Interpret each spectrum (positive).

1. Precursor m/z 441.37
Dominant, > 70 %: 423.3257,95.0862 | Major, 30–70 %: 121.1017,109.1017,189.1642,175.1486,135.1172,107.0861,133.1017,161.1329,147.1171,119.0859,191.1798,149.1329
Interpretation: By mass alone: 119.0859 C9H11+, 109.1017 C8H13+, 107.0861 C8H11+, 95.0862 C7H11+. No formula scored well. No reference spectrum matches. RT = 5.6 min

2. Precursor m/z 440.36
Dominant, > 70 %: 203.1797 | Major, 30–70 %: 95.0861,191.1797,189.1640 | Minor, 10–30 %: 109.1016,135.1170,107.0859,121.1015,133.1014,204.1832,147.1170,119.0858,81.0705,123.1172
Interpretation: By mass alone: 119.0858 C9H11+, 109.1016 C8H13+, 107.0859 C8H11+, 95.0861 C7H11+, 81.0705 C6H9+. No formula scored well. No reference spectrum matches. RT = 5.6 min

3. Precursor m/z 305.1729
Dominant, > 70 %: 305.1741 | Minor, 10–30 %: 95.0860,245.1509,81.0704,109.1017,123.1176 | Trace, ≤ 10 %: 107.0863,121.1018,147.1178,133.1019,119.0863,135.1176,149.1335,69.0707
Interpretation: By mass alone: 119.0863 C9H11+, 109.1017 C8H13+, 107.0863 C8H11+, 95.0860 C7H11+, 81.0704 C6H9+, 69.0707 C5H9+. No formula scored well. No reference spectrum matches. RT = 5.6 min

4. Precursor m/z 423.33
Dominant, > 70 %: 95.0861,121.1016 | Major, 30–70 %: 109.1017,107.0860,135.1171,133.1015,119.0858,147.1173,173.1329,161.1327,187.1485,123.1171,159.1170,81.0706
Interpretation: By mass alone: 119.0858 C9H11+, 109.1017 C8H13+, 107.0860 C8H11+, 95.0861 C7H11+, 81.0706 C6H9+. No formula scored well. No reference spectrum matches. RT = 5.6 min

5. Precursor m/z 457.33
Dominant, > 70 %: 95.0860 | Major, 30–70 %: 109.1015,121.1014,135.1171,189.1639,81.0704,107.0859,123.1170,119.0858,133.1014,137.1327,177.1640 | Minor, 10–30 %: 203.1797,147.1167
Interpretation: By mass alone: 137.1327 C10H17+, 119.0858 C9H11+, 109.1015 C8H13+, 107.0859 C8H11+, 95.0860 C7H11+, 81.0704 C6H9+. No formula scored well. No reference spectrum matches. RT = 5.7 min

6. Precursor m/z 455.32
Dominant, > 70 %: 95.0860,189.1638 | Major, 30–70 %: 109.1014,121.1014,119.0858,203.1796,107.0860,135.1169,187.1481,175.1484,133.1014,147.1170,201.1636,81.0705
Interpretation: By mass alone: 119.0858 C9H11+, 109.1014 C8H13+, 107.0860 C8H11+, 95.0860 C7H11+, 81.0705 C6H9+. No formula scored well. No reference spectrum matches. RT = 5.6 min

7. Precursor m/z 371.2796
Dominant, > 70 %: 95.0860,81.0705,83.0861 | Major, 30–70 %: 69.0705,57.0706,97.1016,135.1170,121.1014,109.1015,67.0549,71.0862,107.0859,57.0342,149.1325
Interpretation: By mass alone: 109.1015 C8H13+, 107.0859 C8H11+, 97.1016 C7H13+, 95.0860 C7H11+, 83.0861 C6H11+, 81.0705 C6H9+, 71.0862 C5H11+, 69.0705 C5H9+, 67.0549 C5H7+, 57.0706 C4H9+, 57.0342 C3H5O+. No formula scored well. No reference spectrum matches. RT = 5.6 min

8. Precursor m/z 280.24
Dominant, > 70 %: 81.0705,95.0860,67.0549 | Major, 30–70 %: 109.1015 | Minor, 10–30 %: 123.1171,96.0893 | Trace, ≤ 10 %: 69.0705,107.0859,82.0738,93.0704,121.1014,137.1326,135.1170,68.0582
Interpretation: By mass alone: 137.1326 C10H17+, 109.1015 C8H13+, 107.0859 C8H11+, 95.0860 C7H11+, 93.0704 C7H9+, 81.0705 C6H9+, 69.0705 C5H9+, 67.0549 C5H7+. No formula scored well. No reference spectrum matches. RT = 5.7 min

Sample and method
Species: Euphorbiaceae
Mass spectrometer: Q-Exactive Plus
Preparation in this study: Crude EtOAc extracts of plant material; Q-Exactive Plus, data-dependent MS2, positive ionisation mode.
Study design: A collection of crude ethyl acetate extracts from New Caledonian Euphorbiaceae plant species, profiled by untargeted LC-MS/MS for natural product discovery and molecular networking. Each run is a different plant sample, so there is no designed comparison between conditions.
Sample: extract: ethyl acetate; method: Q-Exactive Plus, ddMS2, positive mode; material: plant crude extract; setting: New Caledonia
Project: New Caledonian Euphorbiaceae part1
MassIVE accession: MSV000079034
